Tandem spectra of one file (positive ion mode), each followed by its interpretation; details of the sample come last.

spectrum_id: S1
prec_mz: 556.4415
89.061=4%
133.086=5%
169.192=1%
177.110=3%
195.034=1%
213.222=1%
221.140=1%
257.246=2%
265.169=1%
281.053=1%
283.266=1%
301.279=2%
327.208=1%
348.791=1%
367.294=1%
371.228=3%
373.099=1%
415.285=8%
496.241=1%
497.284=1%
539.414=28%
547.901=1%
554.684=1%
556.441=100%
Tentatively Octaethylene glycol monododecyl ether, CCCCCCCCCCCCOCCOCCOCCOCCOCCOCCOCCOCCO or a related isomer (C28H58O9, [M+NH4]+). Likely class: Organooxygen compounds. Observed at 1.7 min.
Annotated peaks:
  556.441 C28H62NO9+ precursor
  539.414 C28H59O9+
  371.228 C16H35O9+
  257.246 C16H33O2+
  133.086 C6H13O3+
  89.061 C4H9O2+
Structure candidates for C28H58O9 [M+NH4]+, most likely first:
  58% Octaethylene glycol monododecyl ether, CCCCCCCCCCCCOCCOCCOCCOCCOCCOCCOCCOCCO
  42% something else

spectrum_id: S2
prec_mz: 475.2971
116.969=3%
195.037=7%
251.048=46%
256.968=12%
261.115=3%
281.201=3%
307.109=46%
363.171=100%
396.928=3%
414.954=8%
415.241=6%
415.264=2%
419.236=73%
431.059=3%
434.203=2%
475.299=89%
Tentatively bis(2,4-ditert-butylphenyl) hydrogen phosphate, CC(C)(C)c1ccc(OP(=O)(O)Oc2ccc(C(C)(C)C)cc2C(C)(C)C)c(C(C)(C)C)c1 (C28H43O4P, [M+H]+). Likely class: Organic phosphoric acids and derivatives. Observed at 1.7 min.
Annotated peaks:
  475.299 C28H44O4P+ precursor
  419.236 C24H36O4P+
  415.241 C25H36O3P+
  363.171 C20H28O4P+
  307.109 C16H20O4P+
Structure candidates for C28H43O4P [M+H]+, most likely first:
  58% bis(2,4-ditert-butylphenyl) hydrogen phosphate, CC(C)(C)c1ccc(OP(=O)(O)Oc2ccc(C(C)(C)C)cc2C(C)(C)C)c(C(C)(C)C)c1
  42% something else

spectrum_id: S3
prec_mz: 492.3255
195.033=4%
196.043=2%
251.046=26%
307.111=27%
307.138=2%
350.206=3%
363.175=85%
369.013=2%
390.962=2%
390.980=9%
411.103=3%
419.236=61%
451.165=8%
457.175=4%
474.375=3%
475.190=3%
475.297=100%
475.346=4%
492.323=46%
[M+NH4]+ of C28H43O4P, probably bis(2,4-ditert-butylphenyl) hydrogen phosphate, CC(C)(C)c1ccc(OP(=O)(O)Oc2ccc(C(C)(C)C)cc2C(C)(C)C)c(C(C)(C)C)c1. Likely class: Organic phosphoric acids and derivatives. Observed at 1.8 min.
Annotated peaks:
  492.323 C28H47NO4P+ precursor
  475.297 C28H44O4P+
  419.236 C24H36O4P+
  363.175 C20H28O4P+
  307.111 C16H20O4P+
  251.046 C12H12O4P+
Structure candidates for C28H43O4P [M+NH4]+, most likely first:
  72% bis(2,4-ditert-butylphenyl) hydrogen phosphate, CC(C)(C)c1ccc(OP(=O)(O)Oc2ccc(C(C)(C)C)cc2C(C)(C)C)c(C(C)(C)C)c1
  28% something else

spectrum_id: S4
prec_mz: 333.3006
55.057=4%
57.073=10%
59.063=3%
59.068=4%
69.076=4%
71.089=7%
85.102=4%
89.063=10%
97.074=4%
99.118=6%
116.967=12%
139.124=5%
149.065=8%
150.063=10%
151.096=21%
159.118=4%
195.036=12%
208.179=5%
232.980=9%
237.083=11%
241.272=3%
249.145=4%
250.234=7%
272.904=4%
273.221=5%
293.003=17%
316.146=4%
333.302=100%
Ion formula C19H41O4+; adduct and structure open. A better scan would help confirm this. Observed at 1.8 min.

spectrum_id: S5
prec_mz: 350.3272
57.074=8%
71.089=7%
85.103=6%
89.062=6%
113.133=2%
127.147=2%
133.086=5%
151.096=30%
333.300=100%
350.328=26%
Tentatively 2-[2-(2-tridecoxyethoxy)ethoxy]ethanol, CCCCCCCCCCCCCOCCOCCOCCO or a related isomer (C19H40O4, [M+NH4]+). Observed at 1.8 min.
Annotated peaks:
  350.328 C19H44NO4+ precursor
  333.300 C19H41O4+
  151.096 C6H15O4+
Structure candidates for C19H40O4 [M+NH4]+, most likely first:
  35% 2-[2-(2-tridecoxyethoxy)ethoxy]ethanol, CCCCCCCCCCCCCOCCOCCOCCO
  5% 2-[2-[2-(11-methyldodecoxy)ethoxy]ethoxy]ethanol, CC(C)CCCCCCCCCCOCCOCCOCCO
  60% something else

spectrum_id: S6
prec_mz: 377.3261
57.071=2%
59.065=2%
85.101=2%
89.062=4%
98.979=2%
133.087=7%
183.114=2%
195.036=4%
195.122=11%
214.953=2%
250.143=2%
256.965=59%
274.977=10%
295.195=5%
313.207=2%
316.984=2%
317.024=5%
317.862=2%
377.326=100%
Ion formula probably C21H45O5+. Observed at 1.8 min.

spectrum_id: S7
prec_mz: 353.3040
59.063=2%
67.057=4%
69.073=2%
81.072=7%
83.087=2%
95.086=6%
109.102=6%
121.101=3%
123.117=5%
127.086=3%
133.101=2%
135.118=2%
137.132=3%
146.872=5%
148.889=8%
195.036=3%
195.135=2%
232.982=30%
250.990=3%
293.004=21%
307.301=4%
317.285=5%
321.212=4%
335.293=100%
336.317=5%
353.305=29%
Ion C22H41O3+, likely [M+H]+ of C22H40O3; structure open. Observed at 1.9 min.
Annotated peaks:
  353.305 C22H41O3+ precursor
  335.293 C22H39O2+
  317.285 C22H37O+
  307.301 C21H39O+
  123.117 C9H15+
  109.102 C8H13+
  95.086 C7H11+

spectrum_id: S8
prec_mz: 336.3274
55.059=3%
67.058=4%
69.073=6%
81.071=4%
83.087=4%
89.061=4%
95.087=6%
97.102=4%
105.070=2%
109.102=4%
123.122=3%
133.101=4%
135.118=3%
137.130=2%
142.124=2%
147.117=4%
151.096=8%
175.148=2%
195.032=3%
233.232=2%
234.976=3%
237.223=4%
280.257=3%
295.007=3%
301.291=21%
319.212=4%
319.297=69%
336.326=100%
Ion formula probably C22H42NO+. Observed at 2.0 min.
Annotated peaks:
  336.326 C22H42NO+ precursor
  319.297 C22H39O+
  301.291 C22H37+
  237.223 C16H29O+
  147.117 C11H15+
  135.118 C10H15+
  133.101 C10H13+
  109.102 C8H13+
  97.102 C7H13+
  81.071 C6H9+

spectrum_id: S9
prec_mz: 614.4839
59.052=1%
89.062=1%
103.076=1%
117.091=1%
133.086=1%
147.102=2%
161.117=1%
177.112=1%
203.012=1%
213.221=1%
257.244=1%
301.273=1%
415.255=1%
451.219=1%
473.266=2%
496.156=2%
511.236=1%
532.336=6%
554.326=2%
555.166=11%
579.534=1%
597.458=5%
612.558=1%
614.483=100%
Precursor loses NH3 to 597.458. By mass alone: 103.076 C5H11O2+. No confident formula. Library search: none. Observed at 2.0 min.

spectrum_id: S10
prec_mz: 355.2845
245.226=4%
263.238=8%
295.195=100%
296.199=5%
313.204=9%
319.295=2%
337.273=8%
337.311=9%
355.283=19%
Ion formula C21H39O4+; adduct and structure open. A better scan would help confirm this. Much of the strong signal is not assigned to this ion. Observed at 2.2 min.

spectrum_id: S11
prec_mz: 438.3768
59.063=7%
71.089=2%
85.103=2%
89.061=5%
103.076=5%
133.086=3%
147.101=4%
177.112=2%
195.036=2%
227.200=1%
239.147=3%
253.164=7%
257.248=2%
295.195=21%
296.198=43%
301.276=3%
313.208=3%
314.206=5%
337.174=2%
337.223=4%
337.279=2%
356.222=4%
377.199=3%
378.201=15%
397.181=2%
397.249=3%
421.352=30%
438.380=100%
Ion formula probably C23H52NO6+. A better scan would help confirm this. Observed at 2.2 min.

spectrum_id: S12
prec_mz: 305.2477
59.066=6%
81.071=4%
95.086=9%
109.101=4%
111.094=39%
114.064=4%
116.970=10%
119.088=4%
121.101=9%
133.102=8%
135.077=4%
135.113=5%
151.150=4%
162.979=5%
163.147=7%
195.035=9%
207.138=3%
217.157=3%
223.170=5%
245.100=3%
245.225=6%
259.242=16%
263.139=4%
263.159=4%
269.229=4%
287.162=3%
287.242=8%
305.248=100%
Ion formula C20H33O2+; adduct and structure open. Observed at 2.2 min.

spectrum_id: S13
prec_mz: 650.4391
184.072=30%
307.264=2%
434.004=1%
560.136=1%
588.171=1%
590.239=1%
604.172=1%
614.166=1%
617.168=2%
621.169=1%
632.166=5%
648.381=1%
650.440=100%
Probably PC 25:1;O, C33H64NO9P, as [M+H]+. Observed at 2.3 min.
Annotated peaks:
  650.440 C33H65NO9P+ precursor
  307.264 C20H35O2+
  184.072 C5H15NO4P+

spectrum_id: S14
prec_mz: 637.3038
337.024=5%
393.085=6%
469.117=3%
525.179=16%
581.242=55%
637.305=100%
Ion formula probably C33H51O8P2+. Another ion of the same compound would help confirm this. Observed at 2.6 min.
Annotated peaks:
  637.305 C33H51O8P2+ precursor
  581.242 C29H43O8P2+
  525.179 C25H35O8P2+
  469.117 C21H27O8P2+
  393.085 C15H23O8P2+

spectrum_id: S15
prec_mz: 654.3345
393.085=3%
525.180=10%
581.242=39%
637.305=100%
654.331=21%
Tentatively CC(C)(C)c1ccc(OP2(=O)OCC3(CO2)COP(=O)(Oc2ccc(C(C)(C)C)cc2C(C)(C)C)OC3)c(C(C)(C)C)c1 (C33H50O8P2, [M+NH4]+). A better scan would help confirm this. Observed at 2.6 min.
Annotated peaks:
  654.331 C33H54NO8P2+ precursor
  637.305 C33H51O8P2+
  581.242 C29H43O8P2+
  525.180 C25H35O8P2+
Structure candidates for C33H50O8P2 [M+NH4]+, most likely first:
  55% CC(C)(C)c1ccc(OP2(=O)OCC3(CO2)COP(=O)(Oc2ccc(C(C)(C)C)cc2C(C)(C)C)OC3)c(C(C)(C)C)c1
  45% something else

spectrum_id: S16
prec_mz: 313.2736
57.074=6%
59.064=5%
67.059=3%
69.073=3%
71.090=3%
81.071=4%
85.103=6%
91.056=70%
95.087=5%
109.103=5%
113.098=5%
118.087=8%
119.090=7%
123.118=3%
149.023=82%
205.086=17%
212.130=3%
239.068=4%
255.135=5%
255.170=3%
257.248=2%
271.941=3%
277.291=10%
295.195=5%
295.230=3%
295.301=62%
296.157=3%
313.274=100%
Ion formula probably C19H37O3+. Observed at 2.7 min.

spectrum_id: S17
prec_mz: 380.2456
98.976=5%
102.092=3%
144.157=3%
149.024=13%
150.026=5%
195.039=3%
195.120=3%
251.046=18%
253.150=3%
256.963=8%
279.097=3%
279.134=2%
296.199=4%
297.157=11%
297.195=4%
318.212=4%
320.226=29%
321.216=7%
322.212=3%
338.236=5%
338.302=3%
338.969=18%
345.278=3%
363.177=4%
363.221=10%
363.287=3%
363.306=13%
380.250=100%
Precursor loses NH3 to 363.221, C2H2O to 338.236, C2H4O2 to 320.226. No confident formula. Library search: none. Observed at 2.7 min.

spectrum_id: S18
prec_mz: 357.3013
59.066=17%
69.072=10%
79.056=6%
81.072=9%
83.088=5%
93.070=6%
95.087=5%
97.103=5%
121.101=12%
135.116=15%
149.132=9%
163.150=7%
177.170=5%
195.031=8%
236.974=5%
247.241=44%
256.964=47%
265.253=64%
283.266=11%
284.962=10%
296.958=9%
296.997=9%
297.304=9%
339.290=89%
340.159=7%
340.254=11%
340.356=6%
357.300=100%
Lipid MG 18:1 (C21H40O4, [M+H]+); chains and positions are not fixed. A better scan would help confirm this. Observed at 2.8 min.
Annotated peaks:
  357.300 C21H41O4+ precursor
  339.290 C21H39O3+
  283.266 C18H35O2+
  265.253 C18H33O+
  247.241 C18H31+
  149.132 C11H17+
  135.116 C10H15+
  121.101 C9H13+
  93.070 C7H9+

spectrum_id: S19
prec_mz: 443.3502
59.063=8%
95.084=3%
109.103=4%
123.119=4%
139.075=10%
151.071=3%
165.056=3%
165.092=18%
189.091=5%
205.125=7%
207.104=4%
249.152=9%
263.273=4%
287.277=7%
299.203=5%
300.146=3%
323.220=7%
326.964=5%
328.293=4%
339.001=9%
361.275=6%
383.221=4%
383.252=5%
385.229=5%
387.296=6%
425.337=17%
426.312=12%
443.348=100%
Candidate ion formulas, none certain: C24H47N2O5+ (score 0.39, explains 45%). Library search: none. Observed at 2.9 min.

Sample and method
Organism or sample type: Homo sapiens
Method: QTOF positive mode
Material: white subcutaneous adipose tissue
Dataset: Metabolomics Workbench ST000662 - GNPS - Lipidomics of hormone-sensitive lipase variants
Tags: Metabolomics Workbench, ST000662, MS analysis
Repository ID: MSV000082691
